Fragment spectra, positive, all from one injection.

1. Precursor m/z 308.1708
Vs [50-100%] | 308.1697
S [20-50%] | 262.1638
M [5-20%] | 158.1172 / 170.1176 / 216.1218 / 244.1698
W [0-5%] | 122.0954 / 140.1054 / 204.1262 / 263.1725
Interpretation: C13H26NO7+; most likely C13H25NO7 as [M+H]+. No structure assigned. A better scan would help confirm this. RT 0.8 min.
Candidates for C13H25NO7 [M+H]+, with the chance of each: O=C(O)CCCCCCC(NCC(O)C(O)CO)C(=O)O (in silico), p=0.19; other, p=0.81
Annotated peaks: 308.1697 precursor; 262.1638 C12H24NO5+ (CH2O2 lost); 216.1218 C10H18NO4+ (C3H8O3 lost); 170.1176 C9H16NO2+; 158.1172 C8H16NO2+; 122.0954 C8H12N+

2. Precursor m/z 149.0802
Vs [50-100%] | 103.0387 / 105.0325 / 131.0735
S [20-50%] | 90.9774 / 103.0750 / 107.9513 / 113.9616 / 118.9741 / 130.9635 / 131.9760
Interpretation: C6H13O4+; most likely C6H12O4 as [M+H]+. No structure assigned. RT 0.8 min.

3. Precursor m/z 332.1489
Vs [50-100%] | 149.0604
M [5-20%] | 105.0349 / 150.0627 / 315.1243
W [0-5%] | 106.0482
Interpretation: Tentatively Diethylene glycol dibenzoate, O=C(OCCOCCOC(=O)c1ccccc1)c1ccccc1 or a related isomer (C18H18O5, [M+NH4]+). RT 0.9 min.
Candidates for C18H18O5 [M+NH4]+, with the chance of each: Diethylene glycol dibenzoate, O=C(OCCOCCOC(=O)c1ccccc1)c1ccccc1, p=0.49; other, p=0.51
Annotated peaks: 315.1243 C18H19O5+ (NH3 lost); 149.0604 C9H9O2+

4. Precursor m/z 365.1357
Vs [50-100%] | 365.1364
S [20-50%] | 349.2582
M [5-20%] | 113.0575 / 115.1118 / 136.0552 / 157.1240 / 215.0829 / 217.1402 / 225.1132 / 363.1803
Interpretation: Ion formula probably C20H22NaO5+. Another ion of the same compound would help confirm this. RT 1.3 min.

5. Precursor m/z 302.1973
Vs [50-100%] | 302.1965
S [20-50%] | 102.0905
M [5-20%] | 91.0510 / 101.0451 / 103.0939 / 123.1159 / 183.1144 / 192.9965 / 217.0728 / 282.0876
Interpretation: Ion formula probably C15H28NO5+. A better scan would help confirm this. RT 1.4 min.

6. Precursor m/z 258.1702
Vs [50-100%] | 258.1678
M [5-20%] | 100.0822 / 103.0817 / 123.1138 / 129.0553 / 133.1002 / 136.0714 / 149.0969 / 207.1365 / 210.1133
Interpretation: Ion formula probably C13H24NO4+. RT 1.5 min.

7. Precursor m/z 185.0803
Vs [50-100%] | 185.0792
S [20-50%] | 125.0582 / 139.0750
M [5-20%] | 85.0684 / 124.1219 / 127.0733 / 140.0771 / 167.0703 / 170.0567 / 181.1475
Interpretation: C9H13O4+; most likely C9H12O4 as [M+H]+. No structure assigned. RT 1.6 min.

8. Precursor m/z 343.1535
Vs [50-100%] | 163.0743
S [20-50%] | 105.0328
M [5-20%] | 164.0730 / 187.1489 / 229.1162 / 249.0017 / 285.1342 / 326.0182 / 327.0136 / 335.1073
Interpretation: [M+H]+ of C20H22O5; probably Di(propylene glycol) dibenzoate, CC(COCC(C)OC(=O)c1ccccc1)OC(=O)c1ccccc1 or a near isomer. RT 1.6 min.
Candidates for C20H22O5 [M+H]+, with the chance of each: Di(propylene glycol) dibenzoate, CC(COCC(C)OC(=O)c1ccccc1)OC(=O)c1ccccc1, p=0.43; 2-(2-benzoyloxypropoxy)propyl benzoate, CC(COC(=O)c1ccccc1)OCC(C)OC(=O)c1ccccc1, p=0.10; 3-(3-benzoyloxypropoxy)propyl benzoate, O=C(OCCCOCCCOC(=O)c1ccccc1)c1ccccc1, p=0.07; other, p=0.40
Annotated peaks: 187.1489 C14H19+; 163.0743 C10H11O2+; 105.0328 C7H5O+

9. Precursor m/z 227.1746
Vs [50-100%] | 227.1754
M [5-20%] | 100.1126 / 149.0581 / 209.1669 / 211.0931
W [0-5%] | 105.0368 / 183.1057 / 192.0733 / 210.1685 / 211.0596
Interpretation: C12H23N2O2+; most likely C12H22N2O2 as [M+H]+. No structure assigned. RT 1.6 min.

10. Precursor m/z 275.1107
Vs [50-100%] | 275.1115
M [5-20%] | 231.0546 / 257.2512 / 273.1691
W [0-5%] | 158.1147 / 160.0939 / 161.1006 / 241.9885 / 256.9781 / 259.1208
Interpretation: No confident match or formula. RT 1.8 min.

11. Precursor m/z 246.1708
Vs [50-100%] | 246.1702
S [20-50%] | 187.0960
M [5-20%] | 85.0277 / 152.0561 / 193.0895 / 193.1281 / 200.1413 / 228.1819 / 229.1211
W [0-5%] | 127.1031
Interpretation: Ion formula probably C12H24NO4+. A better scan would help confirm this. RT 1.9 min.

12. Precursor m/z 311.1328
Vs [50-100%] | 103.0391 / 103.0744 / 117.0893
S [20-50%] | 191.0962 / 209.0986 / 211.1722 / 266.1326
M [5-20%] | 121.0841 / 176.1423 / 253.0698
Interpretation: Ion formula probably C12H23O9+. Much of the strong signal is not assigned to this ion. RT 1.9 min.

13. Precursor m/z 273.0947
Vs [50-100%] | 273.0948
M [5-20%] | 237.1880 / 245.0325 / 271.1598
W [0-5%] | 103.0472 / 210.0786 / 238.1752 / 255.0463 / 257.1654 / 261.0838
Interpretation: Unknown. RT 2.0 min.

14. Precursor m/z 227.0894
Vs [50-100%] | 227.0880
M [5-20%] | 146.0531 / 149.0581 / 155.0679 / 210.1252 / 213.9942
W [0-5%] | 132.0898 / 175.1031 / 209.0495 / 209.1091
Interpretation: Ion formula probably C9H16NaO5+. Another ion of the same compound would help confirm this. RT 2.1 min.

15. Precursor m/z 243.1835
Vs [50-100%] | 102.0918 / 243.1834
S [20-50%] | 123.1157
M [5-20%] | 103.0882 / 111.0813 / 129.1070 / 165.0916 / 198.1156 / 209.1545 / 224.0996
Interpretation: Unassigned. RT 2.1 min.

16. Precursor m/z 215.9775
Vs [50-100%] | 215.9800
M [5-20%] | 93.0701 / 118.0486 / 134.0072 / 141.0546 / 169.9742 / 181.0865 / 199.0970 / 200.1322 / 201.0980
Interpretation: Ion formula probably C7H6NO3S2+. A better scan would help confirm this. RT 2.1 min.

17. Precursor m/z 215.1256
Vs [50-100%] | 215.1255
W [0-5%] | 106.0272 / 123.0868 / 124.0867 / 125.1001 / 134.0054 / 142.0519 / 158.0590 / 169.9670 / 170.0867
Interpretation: Ion formula probably C9H20NaO4+. Another ion of the same compound would help confirm this. RT 2.2 min.

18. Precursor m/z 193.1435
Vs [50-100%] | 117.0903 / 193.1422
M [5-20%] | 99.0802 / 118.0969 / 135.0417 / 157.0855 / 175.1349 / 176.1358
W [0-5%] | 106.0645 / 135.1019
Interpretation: Ion formula probably C9H21O4+. A better scan would help confirm this. RT 2.2 min.
Annotated peaks: 193.1422 precursor; 135.1019 C6H15O3+ (C3H6O lost); 117.0903 C6H13O2+ (C3H8O2 lost); 99.0802 C6H11O+ (C3H10O3 lost)

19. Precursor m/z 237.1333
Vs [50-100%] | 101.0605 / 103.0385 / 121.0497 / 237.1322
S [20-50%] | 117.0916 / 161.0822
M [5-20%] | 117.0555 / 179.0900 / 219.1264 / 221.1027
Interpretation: Ion formula probably C10H21O6+. RT 2.3 min.
Annotated peaks: 237.1322 precursor; 221.1027 C9H17O6+ (CH4 lost); 179.0900 C7H15O5+ (C3H6O lost); 121.0497 C4H9O4+; 117.0916 C6H13O2+; 117.0555 C5H9O3+; 103.0385 C4H7O3+; 101.0605 C5H9O2+

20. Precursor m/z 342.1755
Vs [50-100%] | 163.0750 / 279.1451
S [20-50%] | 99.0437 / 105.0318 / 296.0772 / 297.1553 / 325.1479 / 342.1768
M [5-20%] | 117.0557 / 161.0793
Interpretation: Ion formula probably C13H28NO9+. RT 2.3 min.
Annotated peaks: 342.1768 precursor; 325.1479 C13H25O9+ (NH3 lost); 297.1553 C12H25O8+ (CH3NO lost); 279.1451 C12H23O7+ (CH5NO2 lost); 163.0750 C10H11O2+; 117.0557 C5H9O3+; 99.0437 C5H7O2+

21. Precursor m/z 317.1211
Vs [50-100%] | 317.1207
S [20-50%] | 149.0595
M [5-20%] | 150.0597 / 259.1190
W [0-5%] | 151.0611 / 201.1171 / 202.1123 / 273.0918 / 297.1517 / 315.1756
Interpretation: Ion formula probably C14H21O8+. A better scan would help confirm this. RT 2.3 min.
Annotated peaks: 317.1207 precursor; 259.1190 C12H19O6+ (C2H2O2 lost); 149.0595 C9H9O2+

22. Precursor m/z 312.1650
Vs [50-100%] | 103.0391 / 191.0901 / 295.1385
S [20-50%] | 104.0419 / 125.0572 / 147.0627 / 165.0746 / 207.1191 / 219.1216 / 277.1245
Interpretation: C12H26NO8+; most likely C12H22O8 as [M+NH4]+. No structure assigned. A better scan would help confirm this. RT 2.3 min.
Candidates for C12H22O8 [M+NH4]+, with the chance of each: O=CCOCCOCCOCCOCCOCC(=O)O, p=0.24; CC(=O)OCCOCCOCCOCCOCC(=O)O, p=0.05; other, p=0.71
Annotated peaks: 295.1385 C12H23O8+ (NH3 lost); 219.1216 C10H19O5+ (C2H7NO3 lost); 191.0901 C8H15O5+; 165.0746 C6H13O5+; 103.0391 C4H7O3+

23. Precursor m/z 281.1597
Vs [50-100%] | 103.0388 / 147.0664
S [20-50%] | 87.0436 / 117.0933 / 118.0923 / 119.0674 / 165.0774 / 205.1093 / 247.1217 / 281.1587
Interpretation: Fragments with one fitting formula: 103.0388 C4H7O3+, 87.0436 C4H7O2+. RT 2.5 min.

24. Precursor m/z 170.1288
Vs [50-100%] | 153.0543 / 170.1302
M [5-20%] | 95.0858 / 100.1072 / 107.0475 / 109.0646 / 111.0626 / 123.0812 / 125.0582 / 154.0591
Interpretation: Fragments with one fitting formula: 123.0812 C8H11O+, 95.0858 C7H11+. RT 2.5 min.

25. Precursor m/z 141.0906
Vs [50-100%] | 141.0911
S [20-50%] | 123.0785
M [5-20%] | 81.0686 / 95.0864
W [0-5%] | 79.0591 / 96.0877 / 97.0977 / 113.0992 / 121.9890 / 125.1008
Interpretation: Ion formula C8H13O2+; adduct and structure open. A better scan would help confirm this. RT 2.5 min.

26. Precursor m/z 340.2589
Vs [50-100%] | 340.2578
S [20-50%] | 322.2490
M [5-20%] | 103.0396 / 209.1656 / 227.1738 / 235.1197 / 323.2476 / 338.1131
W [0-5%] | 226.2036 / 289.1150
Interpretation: Ion formula probably C18H34N3O3+. RT 2.6 min.
Annotated peaks: 340.2578 precursor; 322.2490 C18H32N3O2+ (H2O lost); 227.1738 C12H23N2O2+; 209.1656 C12H21N2O+; 103.0396 C4H7O3+

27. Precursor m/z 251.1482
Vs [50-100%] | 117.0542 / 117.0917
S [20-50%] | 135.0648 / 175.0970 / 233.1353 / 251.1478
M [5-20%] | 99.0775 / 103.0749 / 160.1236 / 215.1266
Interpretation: Ion formula probably C11H23O6+. RT 2.6 min.
Annotated peaks: 251.1478 precursor; 215.1266 C11H19O4+ (2 H2O lost); 175.0970 C8H15O4+ (C3H8O2 lost); 135.0648 C5H11O4+; 117.0917 C6H13O2+; 117.0542 C5H9O3+; 103.0749 C5H11O2+

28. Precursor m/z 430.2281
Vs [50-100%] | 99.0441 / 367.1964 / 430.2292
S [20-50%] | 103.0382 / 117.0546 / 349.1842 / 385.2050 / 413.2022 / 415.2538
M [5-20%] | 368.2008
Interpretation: C17H36NO11+; most likely C17H32O11 as [M+NH4]+. No structure assigned. RT 2.6 min.
Annotated peaks: 430.2292 precursor; 413.2022 C17H33O11+ (NH3 lost); 385.2050 C16H33O10+ (CH3NO lost); 367.1964 C16H31O9+ (CH5NO2 lost); 349.1842 C16H29O8+ (CH7NO3 lost); 117.0546 C5H9O3+; 103.0382 C4H7O3+; 99.0441 C5H7O2+

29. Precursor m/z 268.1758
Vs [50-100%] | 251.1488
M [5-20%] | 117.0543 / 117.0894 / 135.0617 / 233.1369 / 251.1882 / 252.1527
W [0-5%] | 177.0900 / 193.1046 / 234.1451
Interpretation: Ion formula probably C11H26NO6+. Another ion of the same compound would help confirm this. RT 2.7 min.
Annotated peaks: 251.1488 C11H23O6+ (NH3 lost); 233.1369 C11H21O5+ (H2O + NH3 lost); 117.0543 C5H9O3+

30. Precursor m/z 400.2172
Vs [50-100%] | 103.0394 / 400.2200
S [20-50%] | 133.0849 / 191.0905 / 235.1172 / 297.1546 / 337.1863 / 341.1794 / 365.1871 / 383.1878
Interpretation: Ion formula probably C16H34NO10+. RT 2.7 min.
Annotated peaks: 400.2200 precursor; 383.1878 C16H31O10+ (NH3 lost); 341.1794 C14H29O9+ (C2H5NO lost); 337.1863 C15H29O8+ (CH5NO2 lost); 297.1546 C12H25O8+; 235.1172 C10H19O6+; 191.0905 C8H15O5+; 133.0849 C6H13O3+; 103.0394 C4H7O3+

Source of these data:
Acquired on: maXis
Study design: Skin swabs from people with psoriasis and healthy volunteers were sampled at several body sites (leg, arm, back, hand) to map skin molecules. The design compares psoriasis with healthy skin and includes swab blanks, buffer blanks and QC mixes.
Run type: blank
Dataset: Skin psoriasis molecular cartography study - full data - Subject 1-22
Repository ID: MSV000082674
